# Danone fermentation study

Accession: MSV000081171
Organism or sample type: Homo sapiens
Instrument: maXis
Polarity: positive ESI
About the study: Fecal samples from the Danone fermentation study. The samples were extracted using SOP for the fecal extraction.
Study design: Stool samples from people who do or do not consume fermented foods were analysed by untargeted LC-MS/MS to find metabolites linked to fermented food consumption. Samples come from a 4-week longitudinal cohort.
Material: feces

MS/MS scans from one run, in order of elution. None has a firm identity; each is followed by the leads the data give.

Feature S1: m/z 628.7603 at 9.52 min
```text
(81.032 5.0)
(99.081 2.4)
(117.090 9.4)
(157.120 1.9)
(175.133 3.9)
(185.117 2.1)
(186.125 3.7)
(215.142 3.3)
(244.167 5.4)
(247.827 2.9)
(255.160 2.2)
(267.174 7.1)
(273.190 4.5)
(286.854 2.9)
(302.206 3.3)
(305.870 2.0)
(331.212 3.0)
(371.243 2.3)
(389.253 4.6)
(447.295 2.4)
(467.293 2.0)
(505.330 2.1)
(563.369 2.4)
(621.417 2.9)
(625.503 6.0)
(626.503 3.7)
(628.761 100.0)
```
Likely inorganic or metal-containing ion. This scan alone may not settle the call.

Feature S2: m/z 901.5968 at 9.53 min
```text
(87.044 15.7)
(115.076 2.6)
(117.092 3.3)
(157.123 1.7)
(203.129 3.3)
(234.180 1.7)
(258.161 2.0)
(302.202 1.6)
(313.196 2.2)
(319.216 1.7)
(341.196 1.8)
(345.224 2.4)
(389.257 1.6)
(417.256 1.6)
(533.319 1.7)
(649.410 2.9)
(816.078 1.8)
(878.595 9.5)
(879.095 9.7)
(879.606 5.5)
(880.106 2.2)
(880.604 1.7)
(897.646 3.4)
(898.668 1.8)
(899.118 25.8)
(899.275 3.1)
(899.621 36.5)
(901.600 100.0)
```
By mass alone: 115.076 C6H11O2+, 87.044 C4H7O2+.

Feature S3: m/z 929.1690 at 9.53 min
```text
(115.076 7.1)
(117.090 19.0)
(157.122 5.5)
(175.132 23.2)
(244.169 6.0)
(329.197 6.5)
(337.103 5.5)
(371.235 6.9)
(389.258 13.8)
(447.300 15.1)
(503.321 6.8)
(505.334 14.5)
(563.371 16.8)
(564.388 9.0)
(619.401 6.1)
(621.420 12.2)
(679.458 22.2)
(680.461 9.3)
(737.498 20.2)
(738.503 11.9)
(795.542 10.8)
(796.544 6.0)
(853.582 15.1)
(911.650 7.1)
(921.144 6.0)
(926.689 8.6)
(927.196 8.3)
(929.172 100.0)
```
By mass alone: 115.076 C6H11O2+.

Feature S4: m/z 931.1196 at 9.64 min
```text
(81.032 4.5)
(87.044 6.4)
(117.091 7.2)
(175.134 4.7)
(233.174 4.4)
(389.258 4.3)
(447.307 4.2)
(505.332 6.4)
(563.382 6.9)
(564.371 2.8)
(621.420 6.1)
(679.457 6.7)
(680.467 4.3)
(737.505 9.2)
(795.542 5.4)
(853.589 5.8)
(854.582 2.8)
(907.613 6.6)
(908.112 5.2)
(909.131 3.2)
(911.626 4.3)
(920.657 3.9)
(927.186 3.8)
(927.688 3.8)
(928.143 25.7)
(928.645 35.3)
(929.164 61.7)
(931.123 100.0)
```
By mass alone: 117.091 C6H13O2+, 87.044 C4H7O2+.

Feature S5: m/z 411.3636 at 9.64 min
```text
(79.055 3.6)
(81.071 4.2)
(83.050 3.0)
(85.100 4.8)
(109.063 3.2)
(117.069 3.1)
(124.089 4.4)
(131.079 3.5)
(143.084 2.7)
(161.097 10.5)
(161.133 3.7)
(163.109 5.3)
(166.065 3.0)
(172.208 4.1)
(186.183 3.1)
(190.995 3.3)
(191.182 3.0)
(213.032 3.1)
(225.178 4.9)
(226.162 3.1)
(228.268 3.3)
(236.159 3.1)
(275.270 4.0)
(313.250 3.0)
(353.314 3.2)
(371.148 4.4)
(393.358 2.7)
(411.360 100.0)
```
Composition C29H47O+; not identified further. This scan alone may not settle the call.

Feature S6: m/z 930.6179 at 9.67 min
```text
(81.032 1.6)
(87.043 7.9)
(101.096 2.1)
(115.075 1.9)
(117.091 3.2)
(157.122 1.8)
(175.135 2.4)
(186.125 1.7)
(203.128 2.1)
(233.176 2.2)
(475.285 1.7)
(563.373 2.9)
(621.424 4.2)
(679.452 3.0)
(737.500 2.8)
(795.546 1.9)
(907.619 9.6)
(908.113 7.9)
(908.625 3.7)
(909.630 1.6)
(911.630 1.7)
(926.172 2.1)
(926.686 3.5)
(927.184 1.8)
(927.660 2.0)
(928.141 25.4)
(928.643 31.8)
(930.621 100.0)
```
By mass alone: 117.091 C6H13O2+, 115.075 C6H11O2+, 101.096 C6H13O+, 87.043 C4H7O2+.

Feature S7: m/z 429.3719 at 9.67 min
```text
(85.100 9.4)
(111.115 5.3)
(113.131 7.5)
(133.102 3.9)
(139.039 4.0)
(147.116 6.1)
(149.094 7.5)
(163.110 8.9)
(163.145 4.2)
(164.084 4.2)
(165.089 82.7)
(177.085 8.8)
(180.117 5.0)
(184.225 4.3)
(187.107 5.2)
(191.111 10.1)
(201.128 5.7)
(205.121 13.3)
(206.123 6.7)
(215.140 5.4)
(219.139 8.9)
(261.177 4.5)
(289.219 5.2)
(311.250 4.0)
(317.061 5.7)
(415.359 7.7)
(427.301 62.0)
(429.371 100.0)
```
Composition C29H49O2+; not identified further.

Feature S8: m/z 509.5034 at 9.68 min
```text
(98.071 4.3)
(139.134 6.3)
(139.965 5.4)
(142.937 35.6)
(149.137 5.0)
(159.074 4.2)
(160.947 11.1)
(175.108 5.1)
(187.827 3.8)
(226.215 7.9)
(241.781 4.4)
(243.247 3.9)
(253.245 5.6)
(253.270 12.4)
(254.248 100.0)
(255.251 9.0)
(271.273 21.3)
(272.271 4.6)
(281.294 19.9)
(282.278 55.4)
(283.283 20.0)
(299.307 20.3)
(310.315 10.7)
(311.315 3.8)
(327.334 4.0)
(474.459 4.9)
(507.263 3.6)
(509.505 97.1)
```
Tentatively N-[2-(tetradecanoylamino)ethyl]hexadecanamide, CCCCCCCCCCCCCCCC(=O)NCCNC(=O)CCCCCCCCCCCCC or a related isomer (C32H64N2O2, [M+H]+).
Peaks: 226.215: C14H28NO+; 254.248: C16H32NO+; 271.273: C16H35N2O+; 281.294: C18H37N2+; 282.278: C18H36NO+; 299.307: C18H39N2O+; 509.505: C32H65N2O2+ precursor
Ranked candidates for C32H64N2O2 [M+H]+: N-[2-(tetradecanoylamino)ethyl]hexadecanamide, CCCCCCCCCCCCCCCC(=O)NCCNC(=O)CCCCCCCCCCCCC: 0.60; something else: 0.40

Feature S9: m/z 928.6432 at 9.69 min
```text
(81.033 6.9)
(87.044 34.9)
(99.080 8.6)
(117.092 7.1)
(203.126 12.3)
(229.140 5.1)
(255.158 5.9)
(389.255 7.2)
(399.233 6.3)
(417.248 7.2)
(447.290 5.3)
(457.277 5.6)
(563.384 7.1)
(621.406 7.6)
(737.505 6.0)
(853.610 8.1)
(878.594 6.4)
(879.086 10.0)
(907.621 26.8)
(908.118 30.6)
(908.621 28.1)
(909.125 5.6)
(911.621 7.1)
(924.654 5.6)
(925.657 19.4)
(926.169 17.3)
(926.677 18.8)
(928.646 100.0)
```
Losses from the precursor: C2H5NO2 to 853.610. By mass alone: 99.080 C6H11O+, 87.044 C4H7O2+.

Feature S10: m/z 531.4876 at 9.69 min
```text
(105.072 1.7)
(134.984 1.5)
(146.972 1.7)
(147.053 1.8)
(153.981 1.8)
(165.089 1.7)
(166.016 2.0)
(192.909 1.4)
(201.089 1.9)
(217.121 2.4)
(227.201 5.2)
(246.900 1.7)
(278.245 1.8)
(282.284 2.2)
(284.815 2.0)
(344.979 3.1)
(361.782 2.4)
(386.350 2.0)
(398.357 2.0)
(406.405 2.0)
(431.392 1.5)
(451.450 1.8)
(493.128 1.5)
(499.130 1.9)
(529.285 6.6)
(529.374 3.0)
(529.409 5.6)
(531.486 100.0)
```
Tentative composition C32H64N2NaO2+. This ion alone may not settle the call.

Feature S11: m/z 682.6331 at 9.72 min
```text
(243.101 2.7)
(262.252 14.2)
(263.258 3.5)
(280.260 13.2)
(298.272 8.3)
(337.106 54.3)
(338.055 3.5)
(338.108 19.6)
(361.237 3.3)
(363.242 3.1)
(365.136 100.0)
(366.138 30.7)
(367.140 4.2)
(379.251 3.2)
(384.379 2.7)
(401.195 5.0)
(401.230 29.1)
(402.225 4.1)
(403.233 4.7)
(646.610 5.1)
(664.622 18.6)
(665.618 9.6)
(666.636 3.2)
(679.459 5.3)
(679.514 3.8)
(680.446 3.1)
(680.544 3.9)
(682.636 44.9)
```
Composition C42H84NO5+; not identified further.

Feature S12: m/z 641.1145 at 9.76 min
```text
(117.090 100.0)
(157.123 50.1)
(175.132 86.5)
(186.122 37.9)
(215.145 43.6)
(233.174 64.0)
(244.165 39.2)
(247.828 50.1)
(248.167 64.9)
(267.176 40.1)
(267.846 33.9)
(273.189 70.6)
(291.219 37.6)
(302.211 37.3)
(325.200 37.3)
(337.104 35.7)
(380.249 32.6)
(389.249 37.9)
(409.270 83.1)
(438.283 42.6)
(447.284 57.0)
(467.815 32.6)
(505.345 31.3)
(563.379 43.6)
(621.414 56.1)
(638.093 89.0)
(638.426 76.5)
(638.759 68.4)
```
Tentative composition C30H25O16+. This scan alone may not settle the call. Much of the strong signal is not assigned to this ion.

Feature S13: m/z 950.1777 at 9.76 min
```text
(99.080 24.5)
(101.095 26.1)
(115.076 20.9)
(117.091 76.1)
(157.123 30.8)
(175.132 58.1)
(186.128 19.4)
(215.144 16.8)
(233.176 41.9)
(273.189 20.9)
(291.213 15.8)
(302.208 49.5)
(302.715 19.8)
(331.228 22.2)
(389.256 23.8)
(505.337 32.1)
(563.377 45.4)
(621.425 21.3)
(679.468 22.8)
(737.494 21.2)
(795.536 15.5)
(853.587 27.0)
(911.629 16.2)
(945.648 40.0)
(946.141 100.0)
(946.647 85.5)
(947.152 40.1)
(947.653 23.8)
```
By mass alone: 117.091 C6H13O2+, 115.076 C6H11O2+.

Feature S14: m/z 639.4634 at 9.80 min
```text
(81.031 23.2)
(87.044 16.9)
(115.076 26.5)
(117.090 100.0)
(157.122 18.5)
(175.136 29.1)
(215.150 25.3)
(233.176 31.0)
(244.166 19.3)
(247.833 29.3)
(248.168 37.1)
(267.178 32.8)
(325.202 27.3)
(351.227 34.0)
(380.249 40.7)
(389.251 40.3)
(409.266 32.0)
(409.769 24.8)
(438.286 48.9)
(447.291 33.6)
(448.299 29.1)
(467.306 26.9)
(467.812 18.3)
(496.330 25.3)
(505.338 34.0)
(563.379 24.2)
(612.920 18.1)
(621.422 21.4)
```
By mass alone: 157.122 C9H17O2+, 87.044 C4H7O2+.

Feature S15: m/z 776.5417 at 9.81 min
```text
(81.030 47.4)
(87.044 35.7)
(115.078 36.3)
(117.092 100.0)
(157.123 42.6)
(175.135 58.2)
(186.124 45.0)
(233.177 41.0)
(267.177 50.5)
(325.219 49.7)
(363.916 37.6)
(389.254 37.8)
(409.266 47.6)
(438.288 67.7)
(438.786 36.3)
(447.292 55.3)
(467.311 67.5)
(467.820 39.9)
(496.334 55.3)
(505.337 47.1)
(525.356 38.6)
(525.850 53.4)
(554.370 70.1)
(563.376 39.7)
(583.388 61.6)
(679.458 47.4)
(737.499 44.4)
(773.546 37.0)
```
By mass alone: 157.123 C9H17O2+, 87.044 C4H7O2+.

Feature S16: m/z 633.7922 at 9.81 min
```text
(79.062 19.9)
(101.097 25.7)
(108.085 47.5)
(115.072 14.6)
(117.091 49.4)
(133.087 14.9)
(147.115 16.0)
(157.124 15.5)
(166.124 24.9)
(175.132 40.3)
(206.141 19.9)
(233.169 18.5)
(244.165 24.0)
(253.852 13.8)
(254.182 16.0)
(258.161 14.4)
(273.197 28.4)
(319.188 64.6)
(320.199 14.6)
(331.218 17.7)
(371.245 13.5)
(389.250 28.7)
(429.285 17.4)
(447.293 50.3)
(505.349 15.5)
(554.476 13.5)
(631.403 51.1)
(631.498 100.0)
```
By mass alone: 117.091 C6H13O2+.

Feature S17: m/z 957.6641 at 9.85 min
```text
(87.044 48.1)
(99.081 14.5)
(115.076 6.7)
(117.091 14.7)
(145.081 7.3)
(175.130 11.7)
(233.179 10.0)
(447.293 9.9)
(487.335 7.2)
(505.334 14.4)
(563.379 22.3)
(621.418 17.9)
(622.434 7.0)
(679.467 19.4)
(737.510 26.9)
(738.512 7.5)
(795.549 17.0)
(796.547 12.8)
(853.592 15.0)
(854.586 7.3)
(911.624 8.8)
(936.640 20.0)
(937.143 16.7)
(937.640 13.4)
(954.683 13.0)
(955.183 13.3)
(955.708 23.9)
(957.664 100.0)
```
Losses from the precursor: C2H6O to 911.624. By mass alone: 99.081 C6H11O+, 87.044 C4H7O2+.

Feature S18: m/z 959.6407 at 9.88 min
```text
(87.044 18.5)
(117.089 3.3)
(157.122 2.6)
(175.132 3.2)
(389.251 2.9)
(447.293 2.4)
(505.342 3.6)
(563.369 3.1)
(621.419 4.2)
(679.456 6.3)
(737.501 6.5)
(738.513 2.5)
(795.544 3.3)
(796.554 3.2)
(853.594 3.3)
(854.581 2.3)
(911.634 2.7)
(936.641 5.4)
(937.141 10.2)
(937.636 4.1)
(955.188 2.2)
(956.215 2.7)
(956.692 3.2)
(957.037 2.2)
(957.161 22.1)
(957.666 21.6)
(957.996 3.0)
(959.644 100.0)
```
Losses from the precursor: CH4S to 911.634. By mass alone: 87.044 C4H7O2+.

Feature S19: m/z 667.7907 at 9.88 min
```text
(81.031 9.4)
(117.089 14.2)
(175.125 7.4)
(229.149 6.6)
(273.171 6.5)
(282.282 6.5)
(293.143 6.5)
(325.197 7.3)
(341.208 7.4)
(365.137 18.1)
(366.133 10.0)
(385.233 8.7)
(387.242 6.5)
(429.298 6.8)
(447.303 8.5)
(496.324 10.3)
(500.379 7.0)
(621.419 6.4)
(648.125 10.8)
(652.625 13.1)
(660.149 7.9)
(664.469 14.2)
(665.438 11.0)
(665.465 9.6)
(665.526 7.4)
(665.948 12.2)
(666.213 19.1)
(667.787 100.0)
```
Likely inorganic or metal-containing ion. This scan alone may not settle the call.
